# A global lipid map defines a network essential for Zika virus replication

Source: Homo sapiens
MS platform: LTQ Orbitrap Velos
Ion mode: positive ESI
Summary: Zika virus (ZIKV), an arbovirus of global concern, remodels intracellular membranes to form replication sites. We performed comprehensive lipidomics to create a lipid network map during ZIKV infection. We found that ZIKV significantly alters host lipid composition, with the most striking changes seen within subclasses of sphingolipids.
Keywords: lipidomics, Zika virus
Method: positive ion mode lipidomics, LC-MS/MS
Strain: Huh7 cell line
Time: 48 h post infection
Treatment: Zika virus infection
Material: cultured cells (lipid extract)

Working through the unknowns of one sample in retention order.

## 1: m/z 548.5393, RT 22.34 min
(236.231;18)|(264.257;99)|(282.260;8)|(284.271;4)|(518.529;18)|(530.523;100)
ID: The ion is C36H70NO2+. This scan alone may not settle the call. Much of the strong signal is not assigned to this ion.

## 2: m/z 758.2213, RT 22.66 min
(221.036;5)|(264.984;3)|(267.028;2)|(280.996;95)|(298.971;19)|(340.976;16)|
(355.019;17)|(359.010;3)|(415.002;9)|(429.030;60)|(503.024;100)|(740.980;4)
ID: Likely siloxane background ion. This scan alone may not settle the call.

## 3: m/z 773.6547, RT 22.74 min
(184.038;100) [C4H11NO5P+]|(185.012;3)|(631.586;4)|(632.588;39)|(713.593;2)|(755.705;12)
ID: Tentatively the lipid PE-Cer 42:1;O2 (C44H89N2O6P, [M+H]+). This scan alone may not settle the call.

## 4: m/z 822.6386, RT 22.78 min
(125.000;2)|(146.982;4)|(184.073;100) [C5H15NO4P+]|(638.585;5)|(639.588;27) [C47H75+]|(763.580;12)|
(822.645;3) [precursor]
ID: Tentatively the lipid PC O-40:5 (C48H88NO7P, [M+H]+).

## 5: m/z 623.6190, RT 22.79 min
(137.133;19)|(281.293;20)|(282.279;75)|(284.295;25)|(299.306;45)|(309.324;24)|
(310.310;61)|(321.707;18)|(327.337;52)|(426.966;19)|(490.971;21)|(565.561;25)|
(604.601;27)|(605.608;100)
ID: Likely inorganic or metal-containing ion. This scan alone may not settle the call.

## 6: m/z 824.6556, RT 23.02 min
(146.982;6)|(184.073;100) [C5H15NO4P+]|(640.600;4)|(641.604;20) [C47H77+]|(765.596;13)
ID: Probably PC O-40:4, C48H90NO7P, as [M+H]+.

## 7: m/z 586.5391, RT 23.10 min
(96.880;5)|(152.969;6)|(175.098;6)|(236.236;12)|(264.268;100) [C18H34N+]|(279.921;7)|
(307.100;6)|(313.273;22) [C19H37O3+]|(319.105;7)|(355.191;6)|(369.966;6)|(432.288;7)|
(469.518;7)
ID: The ion is C35H72NO5+. This scan alone may not settle the call.

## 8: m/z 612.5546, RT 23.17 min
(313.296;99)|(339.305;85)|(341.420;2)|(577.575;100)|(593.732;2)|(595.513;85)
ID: The ion is C37H74NO5+. This scan alone may not settle the call.

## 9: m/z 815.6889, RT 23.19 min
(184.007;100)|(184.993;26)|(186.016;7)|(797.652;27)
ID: Tentatively the lipid SM 42:2;O2 (C47H93N2O6P, [M+H]+). The selected precursor is its M+2 isotope peak.

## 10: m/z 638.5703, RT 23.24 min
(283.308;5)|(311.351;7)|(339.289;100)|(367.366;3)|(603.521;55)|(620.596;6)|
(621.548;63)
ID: C39H76NO5+; most likely C39H72O5 as [M+NH4]+. No structure assigned.

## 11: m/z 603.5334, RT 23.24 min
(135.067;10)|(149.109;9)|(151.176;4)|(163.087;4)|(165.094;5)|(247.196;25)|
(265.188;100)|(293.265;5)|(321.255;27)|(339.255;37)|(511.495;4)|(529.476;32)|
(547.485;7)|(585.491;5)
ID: The ion is C39H71O4+. This scan alone may not settle the call.

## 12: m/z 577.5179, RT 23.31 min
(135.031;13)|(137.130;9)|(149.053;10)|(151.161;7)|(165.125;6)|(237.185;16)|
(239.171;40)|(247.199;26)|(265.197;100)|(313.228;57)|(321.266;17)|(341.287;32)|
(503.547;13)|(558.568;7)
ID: The ion is C37H69O4+. This scan alone may not settle the call.

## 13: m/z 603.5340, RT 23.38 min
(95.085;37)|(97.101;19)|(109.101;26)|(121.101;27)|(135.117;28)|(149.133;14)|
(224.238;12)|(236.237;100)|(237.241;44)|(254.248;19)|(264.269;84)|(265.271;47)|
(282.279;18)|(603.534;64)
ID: Best ion formula, uncertain: C39H71O4+. This scan alone may not settle the call. Much of the strong signal is not assigned to this ion.

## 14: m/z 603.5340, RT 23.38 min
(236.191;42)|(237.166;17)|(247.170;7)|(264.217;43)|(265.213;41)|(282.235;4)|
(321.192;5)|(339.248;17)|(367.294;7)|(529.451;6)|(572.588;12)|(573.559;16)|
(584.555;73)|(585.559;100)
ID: Best ion formula, uncertain: C39H71O4+. Much of the strong signal is not assigned to this ion.

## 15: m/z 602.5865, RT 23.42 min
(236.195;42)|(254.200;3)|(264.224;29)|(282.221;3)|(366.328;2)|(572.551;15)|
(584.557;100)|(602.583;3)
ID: The ion is C40H76NO2+. This scan alone may not settle the call.

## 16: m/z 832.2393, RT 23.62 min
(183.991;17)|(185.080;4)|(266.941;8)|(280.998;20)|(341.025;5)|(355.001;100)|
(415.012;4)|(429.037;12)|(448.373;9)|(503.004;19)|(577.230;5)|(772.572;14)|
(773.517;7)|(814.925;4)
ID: Likely siloxane background ion. This scan alone may not settle the call.

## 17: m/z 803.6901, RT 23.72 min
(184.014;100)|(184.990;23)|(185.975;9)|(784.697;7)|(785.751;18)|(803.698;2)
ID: Best ion formula, uncertain: C46H94N2O6P+. The selected precursor is its M+2 isotope peak.

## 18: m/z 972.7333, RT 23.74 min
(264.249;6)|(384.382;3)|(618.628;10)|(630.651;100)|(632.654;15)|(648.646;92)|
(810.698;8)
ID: Best ion formula, uncertain: C54H102NO13+. This scan alone may not settle the call.

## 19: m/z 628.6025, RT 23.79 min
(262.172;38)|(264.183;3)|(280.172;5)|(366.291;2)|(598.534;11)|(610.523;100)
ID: Best ion formula, uncertain: C42H78NO2+. This scan alone may not settle the call. Much of the strong signal is not assigned to this ion.

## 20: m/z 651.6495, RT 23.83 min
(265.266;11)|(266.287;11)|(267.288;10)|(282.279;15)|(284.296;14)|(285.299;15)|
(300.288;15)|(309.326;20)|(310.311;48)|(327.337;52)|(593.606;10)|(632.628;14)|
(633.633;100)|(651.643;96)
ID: Likely inorganic or metal-containing ion. This scan alone may not settle the call.

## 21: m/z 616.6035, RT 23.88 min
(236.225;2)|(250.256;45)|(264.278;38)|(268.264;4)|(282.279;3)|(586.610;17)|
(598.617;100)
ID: The ion is C41H78NO2+. This scan alone may not settle the call. Much of the strong signal is not assigned to this ion.

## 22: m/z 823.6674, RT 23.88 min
(146.982;14) [C2H5NaO4P+]|(184.073;59)|(185.077;7)|(600.608;3)|(618.618;2)|(640.600;100)|
(764.593;40) [C43H84NNaO6P+]|(823.670;6) [precursor]
ID: Probably SM 41:1;O2, C46H93N2O6P, as [M+Na]+.

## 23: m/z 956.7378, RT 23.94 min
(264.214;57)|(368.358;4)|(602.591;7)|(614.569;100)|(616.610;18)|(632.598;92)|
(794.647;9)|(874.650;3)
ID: The ion is C54H102NO12+. This scan alone may not settle the call.

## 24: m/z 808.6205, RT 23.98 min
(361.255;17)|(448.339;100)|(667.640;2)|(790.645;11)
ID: The ion is C47H87NO7P+. This scan alone may not settle the call.

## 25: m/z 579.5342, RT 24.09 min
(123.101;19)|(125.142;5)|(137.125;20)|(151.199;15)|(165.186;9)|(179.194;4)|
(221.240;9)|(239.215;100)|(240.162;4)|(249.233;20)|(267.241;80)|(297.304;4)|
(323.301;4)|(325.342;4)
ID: The ion is C37H71O4+. This scan alone may not settle the call.

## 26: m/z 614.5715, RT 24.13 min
(115.845;14)|(135.987;15)|(188.017;15)|(243.938;15)|(251.214;15)|(264.268;100) [C18H34N+]|
(296.941;16)|(313.273;39) [C19H37O3+]|(322.292;14)|(341.306;44) [C21H41O3+]|(392.389;34)|(559.539;14)|
(598.539;16) [C36H72NO5+]
ID: Best ion formula, uncertain: C37H76NO5+. Class: Glycerolipids.

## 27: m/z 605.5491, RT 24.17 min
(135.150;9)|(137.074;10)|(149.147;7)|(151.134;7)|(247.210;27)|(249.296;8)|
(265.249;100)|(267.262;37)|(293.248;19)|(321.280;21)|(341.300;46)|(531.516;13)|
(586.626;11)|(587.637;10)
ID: Best ion formula, uncertain: C39H73O4+.

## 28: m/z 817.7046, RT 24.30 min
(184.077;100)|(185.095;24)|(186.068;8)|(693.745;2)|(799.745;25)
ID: Best ion formula, uncertain: C47H96N2O6P+. The selected precursor is its M+2 isotope peak.

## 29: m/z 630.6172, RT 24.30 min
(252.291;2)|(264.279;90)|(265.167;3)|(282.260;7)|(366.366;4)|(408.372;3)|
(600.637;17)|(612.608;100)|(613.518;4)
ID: The ion is C42H80NO2+. This scan alone may not settle the call.
